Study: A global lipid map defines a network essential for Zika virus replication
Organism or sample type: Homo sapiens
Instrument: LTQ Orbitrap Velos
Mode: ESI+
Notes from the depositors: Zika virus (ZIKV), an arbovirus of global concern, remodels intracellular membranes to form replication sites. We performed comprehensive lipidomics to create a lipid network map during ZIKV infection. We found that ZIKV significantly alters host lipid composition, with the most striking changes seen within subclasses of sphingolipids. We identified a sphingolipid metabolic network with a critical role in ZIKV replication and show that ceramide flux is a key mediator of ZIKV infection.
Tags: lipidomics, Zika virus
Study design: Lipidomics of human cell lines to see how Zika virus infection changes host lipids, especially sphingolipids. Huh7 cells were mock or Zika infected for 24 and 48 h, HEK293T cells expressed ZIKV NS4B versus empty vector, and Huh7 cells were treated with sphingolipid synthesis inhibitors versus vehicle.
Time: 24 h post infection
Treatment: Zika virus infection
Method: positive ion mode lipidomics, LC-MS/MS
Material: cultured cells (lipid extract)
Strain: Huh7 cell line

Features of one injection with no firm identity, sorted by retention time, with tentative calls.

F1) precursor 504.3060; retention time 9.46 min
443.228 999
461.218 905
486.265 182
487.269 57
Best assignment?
Ion formula C23H48NNaO7P+; adduct and structure open. This scan alone may not settle the call. Much of the strong signal is not assigned to this ion.

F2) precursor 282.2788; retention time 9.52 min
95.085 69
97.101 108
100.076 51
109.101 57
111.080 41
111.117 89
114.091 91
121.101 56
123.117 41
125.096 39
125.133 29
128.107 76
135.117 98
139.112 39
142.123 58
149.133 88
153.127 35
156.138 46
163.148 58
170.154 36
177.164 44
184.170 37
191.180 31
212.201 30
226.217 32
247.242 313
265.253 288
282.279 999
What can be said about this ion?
Tentatively the lipid FA 18:1 amide (C18H35NO, [M+H]+).
Assigned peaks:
- 282.279 precursor
- 265.253 C18H33O+ (NH3 lost)
- 247.242 C18H31+ (H2O + NH3 lost)
- 226.217 C14H28NO+ (C4H8 lost)
- 212.201 C13H26NO+ (C5H10 lost)
- 184.170 C11H22NO+ (C7H14 lost)
- 170.154 C10H20NO+
- 156.138 C9H18NO+
- 153.127 C10H17O+
- 149.133 C11H17+
- 142.123 C8H16NO+
- 139.112 C9H15O+
- 135.117 C10H15+
- 128.107 C7H14NO+
- 125.133 C9H17+
- 125.096 C8H13O+
- 123.117 C9H15+
- 121.101 C9H13+
- 114.091 C6H12NO+
- 111.117 C8H15+
- 111.080 C7H11O+
- 109.101 C8H13+
- 100.076 C5H10NO+
- 97.101 C7H13+
- 95.085 C7H11+

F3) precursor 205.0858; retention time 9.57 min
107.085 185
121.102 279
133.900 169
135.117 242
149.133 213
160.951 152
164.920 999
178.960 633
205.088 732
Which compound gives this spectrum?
Likely inorganic or metal-containing ion. This scan alone may not settle the call.

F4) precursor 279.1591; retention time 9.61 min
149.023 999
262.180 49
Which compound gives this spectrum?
Ion C16H23O4+, likely [M+H]+ of C16H22O4; structure open. Class: Benzene and substituted derivatives.
Structure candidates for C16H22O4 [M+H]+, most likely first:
- Dibutyl phthalate, CCCCOC(=O)c1ccccc1C(=O)OCCCC (30%)
- Diisobutyl phthalate, CC(C)COC(=O)c1ccccc1C(=O)OCC(C)C (11%)
- MEHP, CCCCC(CC)COC(=O)c1ccccc1C(=O)O (7%)
- Octyl hydrogen phthalate, CCCCCCCCOC(=O)c1ccccc1C(=O)O (5%)
- something else (47%)
Assigned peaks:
- 149.023 C8H5O3+

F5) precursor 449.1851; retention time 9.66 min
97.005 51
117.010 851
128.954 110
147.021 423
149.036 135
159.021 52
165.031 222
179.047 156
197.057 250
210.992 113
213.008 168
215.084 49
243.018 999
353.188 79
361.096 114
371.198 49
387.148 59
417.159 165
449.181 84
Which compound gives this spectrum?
Best ion formula, uncertain: C20H35O7P2+.
Assigned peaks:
- 449.181 precursor
- 417.159 C19H31O6P2+ (CH4O lost)
- 387.148 C18H29O5P2+ (C2H6O2 lost)
- 361.096 C15H23O6P2+ (C5H12O lost)
- 353.188 C19H30O4P+ (CH5O3P lost)
- 243.018 C6H13O6P2+
- 213.008 C5H11O5P2+
- 210.992 C5H9O5P2+
- 179.047 C6H12O4P+
- 165.031 C5H10O4P+
- 159.021 C6H8O3P+
- 149.036 C5H10O3P+
- 147.021 C5H8O3P+
- 97.005 CH6O3P+

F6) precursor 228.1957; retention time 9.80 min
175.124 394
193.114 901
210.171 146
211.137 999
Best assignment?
Ion formula C13H26NO2+; adduct and structure open. This scan alone may not settle the call. Much of the strong signal is not assigned to this ion.

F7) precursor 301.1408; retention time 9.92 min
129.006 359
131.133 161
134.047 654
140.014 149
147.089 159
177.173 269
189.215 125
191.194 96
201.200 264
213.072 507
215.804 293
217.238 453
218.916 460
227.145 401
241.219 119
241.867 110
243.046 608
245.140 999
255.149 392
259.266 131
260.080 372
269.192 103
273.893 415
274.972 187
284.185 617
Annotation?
Best ion formula, uncertain: C16H22NaO4+. This ion alone may not settle the call.

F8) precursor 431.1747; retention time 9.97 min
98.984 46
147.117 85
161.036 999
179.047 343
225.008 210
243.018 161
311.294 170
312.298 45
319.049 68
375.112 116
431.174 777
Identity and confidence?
Best ion formula, uncertain: C20H33O6P2+.
Structure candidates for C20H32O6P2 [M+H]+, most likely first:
- COP1OCC2(CO1)COP(Oc1ccc(C(C)(C)C)cc1C(C)(C)C)OC2 (in silico) (18%)
- something else (82%)
Assigned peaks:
- 431.174 precursor
- 375.112 C16H25O6P2+ (C4H8 lost)
- 319.049 C12H17O6P2+
- 243.018 C6H13O6P2+
- 225.008 C6H11O5P2+
- 161.036 C6H10O3P+
- 147.117 C11H15+

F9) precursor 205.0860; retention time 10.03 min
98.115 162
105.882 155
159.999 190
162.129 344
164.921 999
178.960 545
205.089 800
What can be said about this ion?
Likely inorganic or metal-containing ion. This scan alone may not settle the call.

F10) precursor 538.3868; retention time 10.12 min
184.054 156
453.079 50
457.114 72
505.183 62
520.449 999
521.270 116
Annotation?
Ion formula C27H57NO7P+; adduct and structure open. This scan alone may not settle the call. Much of the strong signal is not assigned to this ion.

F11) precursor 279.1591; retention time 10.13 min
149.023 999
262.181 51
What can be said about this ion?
Ion C16H23O4+, likely [M+H]+ of C16H22O4; structure open. Class: Benzene and substituted derivatives.
Structure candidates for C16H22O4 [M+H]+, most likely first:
- Dibutyl phthalate, CCCCOC(=O)c1ccccc1C(=O)OCCCC (17%)
- Diisobutyl phthalate, CC(C)COC(=O)c1ccccc1C(=O)OCC(C)C (5%)
- Octyl hydrogen phthalate, CCCCCCCCOC(=O)c1ccccc1C(=O)O (4%)
- something else (74%)
Assigned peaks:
- 149.023 C8H5O3+

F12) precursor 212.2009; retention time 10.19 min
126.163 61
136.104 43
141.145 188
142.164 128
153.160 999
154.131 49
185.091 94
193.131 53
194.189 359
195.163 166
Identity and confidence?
Best ion formula, uncertain: C13H26NO+. This scan alone may not settle the call. Much of the strong signal is not assigned to this ion.

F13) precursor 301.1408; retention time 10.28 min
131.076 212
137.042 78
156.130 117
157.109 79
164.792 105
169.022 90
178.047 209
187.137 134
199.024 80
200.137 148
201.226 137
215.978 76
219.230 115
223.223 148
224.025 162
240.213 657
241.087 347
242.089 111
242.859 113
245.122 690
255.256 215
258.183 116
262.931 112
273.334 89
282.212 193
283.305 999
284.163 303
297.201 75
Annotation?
Ion formula C16H22NaO4+; adduct and structure open. This ion alone may not settle the call. Much of the strong signal is not assigned to this ion.

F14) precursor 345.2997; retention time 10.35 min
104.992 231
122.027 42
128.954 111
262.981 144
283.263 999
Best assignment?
[M+H]+ of C20H40O4; probably 2-(2-hydroxyethoxy)ethyl hexadecanoate, CCCCCCCCCCCCCCCC(=O)OCCOCCO or a near isomer. Class: Fatty Acyls.
Structure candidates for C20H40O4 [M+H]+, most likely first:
- 2-(2-hydroxyethoxy)ethyl hexadecanoate, CCCCCCCCCCCCCCCC(=O)OCCOCCO (72%)
- something else (28%)
Assigned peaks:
- 283.263 C18H35O2+ (C2H6O2 lost)

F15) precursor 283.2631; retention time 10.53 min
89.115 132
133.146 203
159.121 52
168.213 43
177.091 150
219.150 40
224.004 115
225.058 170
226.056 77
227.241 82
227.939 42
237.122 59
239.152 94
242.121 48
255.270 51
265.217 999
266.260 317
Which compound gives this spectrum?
Best ion formula, uncertain: C18H35O2+. This scan alone may not settle the call. Much of the strong signal is not assigned to this ion.
